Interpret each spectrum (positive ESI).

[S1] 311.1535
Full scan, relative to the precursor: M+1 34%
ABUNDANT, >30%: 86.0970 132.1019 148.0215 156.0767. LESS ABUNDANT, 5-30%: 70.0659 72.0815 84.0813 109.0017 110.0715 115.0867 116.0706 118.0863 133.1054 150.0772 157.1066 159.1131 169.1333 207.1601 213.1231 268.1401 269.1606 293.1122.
Small ions: 156.0767 C6H10N3O2+, 132.1019 C6H14NO2+, 86.0970 C5H12N+. Candidate ion formulas, none certain: C14H23N4O2S+ 0.38. RT 4.9 min. Energy setting: 30.

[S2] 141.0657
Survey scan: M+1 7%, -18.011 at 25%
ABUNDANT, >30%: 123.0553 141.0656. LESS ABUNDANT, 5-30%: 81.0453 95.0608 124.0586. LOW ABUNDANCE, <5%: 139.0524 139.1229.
Neutral losses: H2O to 123.0553, C2H4O2 to 81.0453. [M+H]+ of C6H8N2O2; best candidate, uncertain: imidazole propionate, O=C(O)CCc1c[nH]cn1. Class: Azoles. RT 5.0 min. Energy setting: 30.
Structure candidates for C6H8N2O2 [M+H]+, most likely first: imidazole propionate, O=C(O)CCc1c[nH]cn1: 53%; 2-(1,2-dihydropyrazin-2-yl)acetic acid, O=C(O)CC1C=NC=CN1: 5%; none of these: 42%

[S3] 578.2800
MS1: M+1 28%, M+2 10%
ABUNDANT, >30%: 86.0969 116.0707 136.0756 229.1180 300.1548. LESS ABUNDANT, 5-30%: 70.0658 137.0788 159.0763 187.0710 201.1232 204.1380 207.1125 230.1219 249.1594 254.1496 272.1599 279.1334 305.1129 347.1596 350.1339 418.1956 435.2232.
[M+H]+ of C27H39N5O9; a weak lead is CC(C)CC(NC(=O)C(CC(=O)O)NC(=O)C(N)Cc1ccc(O)cc1)C(=O)NC(C)C(=O)N1CCCC1C(=O)O or something close to it. Class: Polypeptides. RT 5.0 min. Energy setting: 30.

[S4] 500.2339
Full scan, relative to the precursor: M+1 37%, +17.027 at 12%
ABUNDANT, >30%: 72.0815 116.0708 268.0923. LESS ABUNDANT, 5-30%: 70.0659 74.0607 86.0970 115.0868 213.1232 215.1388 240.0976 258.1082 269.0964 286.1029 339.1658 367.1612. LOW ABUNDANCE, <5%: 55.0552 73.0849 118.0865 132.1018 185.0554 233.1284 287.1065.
Ion formula probably C21H34N5O9+. RT 4.9 min. Energy setting: 30.

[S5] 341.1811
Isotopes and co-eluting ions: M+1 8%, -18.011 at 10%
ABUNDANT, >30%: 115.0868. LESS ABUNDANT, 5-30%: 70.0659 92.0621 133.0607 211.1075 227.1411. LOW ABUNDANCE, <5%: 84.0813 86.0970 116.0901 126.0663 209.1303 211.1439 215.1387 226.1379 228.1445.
Ion formula probably C15H25N4O5+. The call may need more than this one scan. RT 4.8 min. Energy setting: 30.
Structure candidates for C15H24N4O5 [M+H]+, most likely first: CC(NC(=O)C1CCCN1)C(=O)NCC(=O)N1CCCC1C(=O)O (in silico): 12%; none of these: 88%

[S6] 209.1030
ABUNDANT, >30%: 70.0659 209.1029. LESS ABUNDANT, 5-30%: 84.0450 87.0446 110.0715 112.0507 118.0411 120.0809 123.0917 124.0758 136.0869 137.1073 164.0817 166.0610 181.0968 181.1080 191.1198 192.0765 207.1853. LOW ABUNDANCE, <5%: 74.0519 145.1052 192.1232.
Likely formula C9H12N4O2 ([M+H]+, ion C9H13N4O2+). The spectrum may be mixed. RT 4.9 min. Energy setting: 30.

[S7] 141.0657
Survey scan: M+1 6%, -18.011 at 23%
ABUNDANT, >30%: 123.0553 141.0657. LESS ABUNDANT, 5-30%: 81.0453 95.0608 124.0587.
Neutral losses: H2O to 123.0553, C2H4O2 to 81.0453. [M+H]+ of C6H8N2O2; best candidate, uncertain: imidazole propionate, O=C(O)CCc1c[nH]cn1. Class: Azoles. RT 4.8 min. Energy setting: 30.
Structure candidates for C6H8N2O2 [M+H]+, most likely first: imidazole propionate, O=C(O)CCc1c[nH]cn1: 53%; 2-(1,2-dihydropyrazin-2-yl)acetic acid, O=C(O)CC1C=NC=CN1: 5%; none of these: 42%

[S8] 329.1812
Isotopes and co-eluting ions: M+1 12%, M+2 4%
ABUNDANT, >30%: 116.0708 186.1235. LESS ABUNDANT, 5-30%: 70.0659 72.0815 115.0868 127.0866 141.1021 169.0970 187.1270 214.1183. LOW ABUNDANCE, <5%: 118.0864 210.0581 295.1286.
[M+H]+ of C14H24N4O5; a weak lead is Asn-Val-Pro, CC(C)C(NC(=O)C(N)CC(N)=O)C(=O)N1CCCC1C(=O)O or something close to it. Class: Carboxylic acids and derivatives. RT 4.9 min. Energy setting: 30.
Structure candidates for C14H24N4O5 [M+H]+, most likely first: Asn-Val-Pro, CC(C)C(NC(=O)C(N)CC(N)=O)C(=O)N1CCCC1C(=O)O: 60%; none of these: 40%

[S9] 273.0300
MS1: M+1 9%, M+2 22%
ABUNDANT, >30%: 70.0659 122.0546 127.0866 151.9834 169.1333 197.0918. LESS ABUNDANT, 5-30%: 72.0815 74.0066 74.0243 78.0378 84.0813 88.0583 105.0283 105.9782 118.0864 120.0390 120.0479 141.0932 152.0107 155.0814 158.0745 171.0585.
Small ions: 74.0243 C2H4NO2+, 72.0815 C4H10N+, 70.0659 C4H8N+. RT 4.8 min. Energy setting: 30.

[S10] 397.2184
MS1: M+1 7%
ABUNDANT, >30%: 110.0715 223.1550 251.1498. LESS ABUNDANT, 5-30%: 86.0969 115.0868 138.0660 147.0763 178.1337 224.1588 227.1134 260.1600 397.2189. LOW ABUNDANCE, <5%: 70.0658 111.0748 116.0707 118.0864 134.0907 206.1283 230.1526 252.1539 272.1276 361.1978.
[M+H]+ of C17H28N6O5; a weak lead is CC(C)CC(NC(=O)C(N)Cc1cnc[nH]1)C(=O)NC(CCC(N)=O)C(=O)O or something close to it. Class: Polypeptides. RT 5.0 min. Energy setting: 30.
Structure candidates for C17H28N6O5 [M+H]+, most likely first: CC(C)CC(NC(=O)C(N)Cc1cnc[nH]1)C(=O)NC(CCC(N)=O)C(=O)O: 10%; CCC(C)C(NC(=O)C(N)Cc1cnc[nH]1)C(=O)NC(CCC(N)=O)C(=O)O: 4%; none of these: 86%

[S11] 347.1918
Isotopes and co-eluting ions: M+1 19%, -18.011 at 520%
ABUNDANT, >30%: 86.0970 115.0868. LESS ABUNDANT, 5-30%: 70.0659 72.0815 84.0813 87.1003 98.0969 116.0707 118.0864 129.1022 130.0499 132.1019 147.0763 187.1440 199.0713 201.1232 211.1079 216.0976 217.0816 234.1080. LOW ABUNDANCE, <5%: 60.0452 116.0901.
Ion formula probably C14H27N4O6+. This ion alone may not settle the call. RT 4.9 min. Energy setting: 30.

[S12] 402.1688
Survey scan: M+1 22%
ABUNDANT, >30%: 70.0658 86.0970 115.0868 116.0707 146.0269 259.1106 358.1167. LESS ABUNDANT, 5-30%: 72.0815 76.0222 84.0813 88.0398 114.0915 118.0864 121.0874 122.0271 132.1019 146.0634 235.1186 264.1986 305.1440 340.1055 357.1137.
Small ions: 116.0707 C5H10NO2+, 115.0868 C5H11N2O+, 86.0970 C5H12N+. Candidate ion formulas, none certain: C17H28N3O6S+ 0.32. RT 4.9 min. Energy setting: 30.

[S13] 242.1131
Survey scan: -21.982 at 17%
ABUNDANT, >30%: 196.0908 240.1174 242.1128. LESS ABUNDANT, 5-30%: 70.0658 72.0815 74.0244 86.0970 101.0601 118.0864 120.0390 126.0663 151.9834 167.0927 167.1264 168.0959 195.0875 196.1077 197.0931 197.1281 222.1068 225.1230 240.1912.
Neutral losses: HF to 222.1068, CH2O2 to 196.1077. Small ions: 167.0927 C7H11N4O+, 118.0864 C5H12NO2+, 70.0658 C4H8N+. RT 4.8 min. Energy setting: 30.

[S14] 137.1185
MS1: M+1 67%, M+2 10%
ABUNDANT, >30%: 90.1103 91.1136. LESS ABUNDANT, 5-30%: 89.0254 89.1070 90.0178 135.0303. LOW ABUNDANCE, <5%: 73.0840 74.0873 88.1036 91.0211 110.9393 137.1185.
Neutral losses: CH2O2 to 91.1136. RT 5.0 min. Energy setting: 30.

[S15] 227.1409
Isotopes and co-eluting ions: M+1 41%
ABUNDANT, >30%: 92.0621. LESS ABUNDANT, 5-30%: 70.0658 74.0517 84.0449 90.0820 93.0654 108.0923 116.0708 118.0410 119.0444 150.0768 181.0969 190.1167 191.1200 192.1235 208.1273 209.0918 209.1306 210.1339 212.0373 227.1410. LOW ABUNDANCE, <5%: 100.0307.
Neutral losses: H2O to 209.1306, 2 H2O to 191.1200. Small ions: 116.0708 C5H10NO2+, 84.0449 C4H6NO+, 70.0658 C4H8N+. RT 4.9 min. Energy setting: 30.

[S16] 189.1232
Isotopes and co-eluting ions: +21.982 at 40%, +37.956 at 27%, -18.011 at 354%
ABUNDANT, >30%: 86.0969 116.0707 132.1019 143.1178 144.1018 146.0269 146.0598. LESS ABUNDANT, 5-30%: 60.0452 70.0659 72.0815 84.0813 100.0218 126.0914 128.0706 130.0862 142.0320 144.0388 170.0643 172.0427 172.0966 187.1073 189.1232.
Neutral losses: NH3 to 172.0966, CH3NO to 144.1018, CH2O2 to 143.1178. Likely formula C8H16N2O3 ([M+H]+, ion C8H17N2O3+). Class: Carboxylic acids and derivatives. RT 4.9 min. Energy setting: 30.
Structure candidates for C8H16N2O3 [M+H]+, most likely first: Gly-Ile, CCC(C)C(NC(=O)CN)C(=O)O: 18%; none of these: 82%

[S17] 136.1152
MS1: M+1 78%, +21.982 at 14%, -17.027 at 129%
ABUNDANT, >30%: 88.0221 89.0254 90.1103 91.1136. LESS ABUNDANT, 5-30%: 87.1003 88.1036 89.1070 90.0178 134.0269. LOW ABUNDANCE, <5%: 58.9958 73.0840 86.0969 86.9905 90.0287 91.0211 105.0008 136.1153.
Neutral losses: CH2O2 to 90.1103. RT 5.0 min. Energy setting: 30.

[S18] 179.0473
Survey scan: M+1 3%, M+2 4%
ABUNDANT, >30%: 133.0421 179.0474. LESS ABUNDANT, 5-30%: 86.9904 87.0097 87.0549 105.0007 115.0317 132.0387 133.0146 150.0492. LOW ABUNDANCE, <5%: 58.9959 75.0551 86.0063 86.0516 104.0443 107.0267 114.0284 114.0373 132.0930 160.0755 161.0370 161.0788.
Neutral losses: CH2O2 to 133.0421, CH2O2 + H2O to 115.0317. Small ions: 87.0549 C3H7N2O+. RT 5.0 min. Energy setting: 30.

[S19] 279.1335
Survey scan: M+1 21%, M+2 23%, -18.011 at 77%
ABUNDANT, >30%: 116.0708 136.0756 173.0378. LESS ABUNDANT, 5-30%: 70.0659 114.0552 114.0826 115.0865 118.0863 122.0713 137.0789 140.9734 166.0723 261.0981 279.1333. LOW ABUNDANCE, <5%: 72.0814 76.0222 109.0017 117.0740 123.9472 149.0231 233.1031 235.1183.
[M+H]+ of C14H18N2O4; probably tyrosyl-proline, NC(Cc1ccc(O)cc1)C(=O)N1CCCC1C(=O)O or a near isomer. Class: Carboxylic acids and derivatives. RT 4.9 min. Energy setting: 30.
Structure candidates for C14H18N2O4 [M+H]+, most likely first: tyrosyl-proline, NC(Cc1ccc(O)cc1)C(=O)N1CCCC1C(=O)O: 74%; none of these: 26%

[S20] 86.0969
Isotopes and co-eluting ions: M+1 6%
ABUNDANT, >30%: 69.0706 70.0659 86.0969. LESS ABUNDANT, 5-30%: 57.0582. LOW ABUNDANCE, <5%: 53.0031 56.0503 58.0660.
Neutral losses: NH3 to 69.0706. Small ions: 70.0659 C4H8N+, 69.0706 C5H9+. RT 4.9 min. Energy setting: 30.

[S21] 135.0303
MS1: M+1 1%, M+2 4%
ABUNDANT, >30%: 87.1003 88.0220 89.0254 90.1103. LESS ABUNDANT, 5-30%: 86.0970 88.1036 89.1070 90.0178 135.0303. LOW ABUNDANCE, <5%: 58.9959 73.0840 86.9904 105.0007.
Composition C4H8NO2S+; not identified further. The selected precursor is its M+1 isotope peak. RT 5.0 min. Energy setting: 30.

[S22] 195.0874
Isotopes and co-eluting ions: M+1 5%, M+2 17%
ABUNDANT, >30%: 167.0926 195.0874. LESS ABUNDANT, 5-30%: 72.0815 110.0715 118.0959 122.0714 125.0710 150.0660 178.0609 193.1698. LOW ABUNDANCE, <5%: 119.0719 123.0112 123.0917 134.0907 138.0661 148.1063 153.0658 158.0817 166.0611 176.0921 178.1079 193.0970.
Neutral losses: NH3 to 178.0609, CO to 167.0926, CH3NO to 150.0660. Fragments: 167.0926 C7H11N4O+, 150.0660 C7H8N3O+, 122.0714 C6H8N3+. Likely formula C8H10N4O2 ([M+H]+, ion C8H11N4O2+). RT 4.9 min. Energy setting: 30.
Structure candidates for C8H10N4O2 [M+H]+, most likely first: Cyclo(-Gly-His), O=C1CNC(=O)C(Cc2cnc[nH]2)N1: 20%; none of these: 80%

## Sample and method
Source: Mus musculus gut microbiota
MS platform: Thermo Q Exactive Orbitrap
Material: culture medium of fecal microbiota
Treatment: 13C-inulin
Dose: 4 g/L
Method: HILIC positive mode
Time: 24 h
Run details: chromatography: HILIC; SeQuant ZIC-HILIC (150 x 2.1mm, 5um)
Study: Analysis of metabolites in gut microbioal culture media and microbial cells
Repository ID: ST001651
